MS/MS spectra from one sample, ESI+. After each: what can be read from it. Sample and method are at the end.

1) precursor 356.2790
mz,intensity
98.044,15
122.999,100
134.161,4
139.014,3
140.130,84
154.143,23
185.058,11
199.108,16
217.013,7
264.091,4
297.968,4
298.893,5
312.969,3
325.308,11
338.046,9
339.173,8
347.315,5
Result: Tentative composition C20H38NO4+. This scan alone may not settle the call. Some main peaks are unassigned, so the spectrum may be mixed. Observed at 286 s.

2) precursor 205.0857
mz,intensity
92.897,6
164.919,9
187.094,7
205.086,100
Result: Tentative composition C12H13O3+. This scan alone may not settle the call. Observed at 286 s.

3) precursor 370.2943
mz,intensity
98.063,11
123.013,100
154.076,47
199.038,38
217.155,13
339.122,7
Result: Tentative composition C21H40NO4+. This scan alone may not settle the call. Some main peaks are unassigned, so the spectrum may be mixed. Observed at 295 s.

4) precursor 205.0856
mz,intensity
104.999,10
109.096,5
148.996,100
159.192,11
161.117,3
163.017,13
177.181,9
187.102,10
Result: Tentative composition C12H13O3+. This scan alone may not settle the call. Some main peaks are unassigned, so the spectrum may be mixed. Observed at 298 s.

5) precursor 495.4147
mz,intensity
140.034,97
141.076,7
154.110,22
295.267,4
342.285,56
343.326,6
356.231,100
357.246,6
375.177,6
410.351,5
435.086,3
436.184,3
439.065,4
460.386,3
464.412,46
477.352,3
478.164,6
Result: Small ions: 141.076 C5H9N4O+, 140.034 C6H6NO3+. No confident formula. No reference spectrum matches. Observed at 304 s.

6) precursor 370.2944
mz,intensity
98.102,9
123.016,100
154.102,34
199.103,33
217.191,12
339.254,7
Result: Tentative composition C21H40NO4+. This scan alone may not settle the call. Some main peaks are unassigned, so the spectrum may be mixed. Observed at 306 s.

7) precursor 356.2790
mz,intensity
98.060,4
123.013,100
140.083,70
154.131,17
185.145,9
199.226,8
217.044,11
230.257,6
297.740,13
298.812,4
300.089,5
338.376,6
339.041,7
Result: Tentative composition C20H38NO4+. This scan alone may not settle the call. Some main peaks are unassigned, so the spectrum may be mixed. Observed at 308 s.

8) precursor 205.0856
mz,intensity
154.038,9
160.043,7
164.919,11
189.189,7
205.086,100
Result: Tentative composition C12H13O3+. This scan alone may not settle the call. Observed at 308 s.

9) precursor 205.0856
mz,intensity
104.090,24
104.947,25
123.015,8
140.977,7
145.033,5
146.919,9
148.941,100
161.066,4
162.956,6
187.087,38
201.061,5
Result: Tentative composition C12H13O3+. Some main peaks are unassigned, so the spectrum may be mixed. Observed at 309 s.

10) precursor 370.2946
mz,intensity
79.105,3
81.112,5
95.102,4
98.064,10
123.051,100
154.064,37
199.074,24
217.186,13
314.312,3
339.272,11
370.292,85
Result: Tentative composition C21H40NO4+. This scan alone may not settle the call. Observed at 316 s.

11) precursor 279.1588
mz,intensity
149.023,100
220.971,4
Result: Ion C16H23O4+, likely [M+H]+ of C16H22O4; structure open. Likely class: Benzene and substituted derivatives. Observed at 316 s.
Fragment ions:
- m/z 149.023 C8H5O3+
Possible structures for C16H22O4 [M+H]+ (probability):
- 30% Dibutyl phthalate, CCCCOC(=O)c1ccccc1C(=O)OCCCC
- 11% Diisobutyl phthalate, CC(C)COC(=O)c1ccccc1C(=O)OCC(C)C
- 8% MEHP, CCCCC(CC)COC(=O)c1ccccc1C(=O)O
- 5% Octyl hydrogen phthalate, CCCCCCCCOC(=O)c1ccccc1C(=O)O
- 46% not listed

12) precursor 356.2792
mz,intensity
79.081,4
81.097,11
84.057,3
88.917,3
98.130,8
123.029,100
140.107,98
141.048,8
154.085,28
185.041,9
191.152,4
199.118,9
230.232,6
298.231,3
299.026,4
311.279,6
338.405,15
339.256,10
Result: Tentative composition C20H38NO4+. Observed at 318 s.

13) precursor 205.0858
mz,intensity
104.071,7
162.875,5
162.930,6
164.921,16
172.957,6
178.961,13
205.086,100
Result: Reads as inorganic or metal-containing ion. This scan alone may not settle the call. Observed at 318 s.

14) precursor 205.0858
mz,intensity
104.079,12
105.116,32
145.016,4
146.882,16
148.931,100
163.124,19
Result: Tentative composition C12H13O3+. This scan alone may not settle the call. Some main peaks are unassigned, so the spectrum may be mixed. Observed at 320 s.

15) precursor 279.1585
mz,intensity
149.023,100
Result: Ion C16H23O4+, likely [M+H]+ of C16H22O4; structure open. Likely class: Benzene and substituted derivatives. Observed at 327 s.
Fragment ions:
- m/z 149.023 C8H5O3+
Possible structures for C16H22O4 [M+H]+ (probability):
- 30% Dibutyl phthalate, CCCCOC(=O)c1ccccc1C(=O)OCCCC
- 11% Diisobutyl phthalate, CC(C)COC(=O)c1ccccc1C(=O)OCC(C)C
- 8% MEHP, CCCCC(CC)COC(=O)c1ccccc1C(=O)O
- 5% Octyl hydrogen phthalate, CCCCCCCCOC(=O)c1ccccc1C(=O)O
- 46% not listed

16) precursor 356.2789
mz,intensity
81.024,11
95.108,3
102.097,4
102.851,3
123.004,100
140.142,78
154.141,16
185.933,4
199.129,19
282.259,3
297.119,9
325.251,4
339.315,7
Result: Tentative composition C20H38NO4+. Some main peaks are unassigned, so the spectrum may be mixed. Observed at 329 s.

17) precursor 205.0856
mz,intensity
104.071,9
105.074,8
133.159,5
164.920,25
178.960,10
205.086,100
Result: Tentative composition C12H13O3+. This scan alone may not settle the call. Observed at 329 s.

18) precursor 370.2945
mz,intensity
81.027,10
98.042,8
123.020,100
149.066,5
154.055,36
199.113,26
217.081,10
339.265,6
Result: Composition C21H40NO4+; not identified further. This scan alone may not settle the call. Some main peaks are unassigned, so the spectrum may be mixed. Observed at 337 s.

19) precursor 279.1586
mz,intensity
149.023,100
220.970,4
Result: Ion C16H23O4+, likely [M+H]+ of C16H22O4; structure open. Likely class: Benzene and substituted derivatives. Observed at 338 s.
Fragment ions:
- m/z 149.023 C8H5O3+
Possible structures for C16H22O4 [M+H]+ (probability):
- 30% Dibutyl phthalate, CCCCOC(=O)c1ccccc1C(=O)OCCCC
- 11% Diisobutyl phthalate, CC(C)COC(=O)c1ccccc1C(=O)OCC(C)C
- 8% MEHP, CCCCC(CC)COC(=O)c1ccccc1C(=O)O
- 5% Octyl hydrogen phthalate, CCCCCCCCOC(=O)c1ccccc1C(=O)O
- 46% not listed

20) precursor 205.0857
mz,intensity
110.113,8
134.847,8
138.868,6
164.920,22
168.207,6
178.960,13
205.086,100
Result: Tentative composition C12H13O3+. This scan alone may not settle the call. Observed at 340 s.

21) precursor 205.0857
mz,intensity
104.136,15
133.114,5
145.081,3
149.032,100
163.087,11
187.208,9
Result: Tentative composition C12H13O3+. This scan alone may not settle the call. Some main peaks are unassigned, so the spectrum may be mixed. Observed at 341 s.

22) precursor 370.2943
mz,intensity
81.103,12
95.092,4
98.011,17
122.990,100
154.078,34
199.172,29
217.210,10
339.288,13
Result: Tentative composition C21H40NO4+. This scan alone may not settle the call. Some main peaks are unassigned, so the spectrum may be mixed. Observed at 348 s.

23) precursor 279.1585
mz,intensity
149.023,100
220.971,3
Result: Ion C16H23O4+, likely [M+H]+ of C16H22O4; structure open. Likely class: Benzene and substituted derivatives. Observed at 348 s.
Fragment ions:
- m/z 149.023 C8H5O3+
Possible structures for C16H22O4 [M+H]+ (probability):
- 26% Diisobutyl phthalate, CC(C)COC(=O)c1ccccc1C(=O)OCC(C)C
- 6% Dibutyl phthalate, CCCCOC(=O)c1ccccc1C(=O)OCCCC
- 6% Octyl hydrogen phthalate, CCCCCCCCOC(=O)c1ccccc1C(=O)O
- 62% not listed

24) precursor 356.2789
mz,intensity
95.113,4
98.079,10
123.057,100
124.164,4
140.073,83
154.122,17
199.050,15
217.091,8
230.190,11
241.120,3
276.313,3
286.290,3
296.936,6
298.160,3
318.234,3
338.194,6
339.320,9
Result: Tentative composition C20H38NO4+. Some main peaks are unassigned, so the spectrum may be mixed. Observed at 350 s.

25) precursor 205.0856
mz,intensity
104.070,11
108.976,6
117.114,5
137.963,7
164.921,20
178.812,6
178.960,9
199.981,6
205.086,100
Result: Tentative composition C12H13O3+. This scan alone may not settle the call. Observed at 350 s.

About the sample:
Instrument: LTQ Velos ETD
Run type: blank
Method: LC-MS/MS lipidomics, positive mode
Data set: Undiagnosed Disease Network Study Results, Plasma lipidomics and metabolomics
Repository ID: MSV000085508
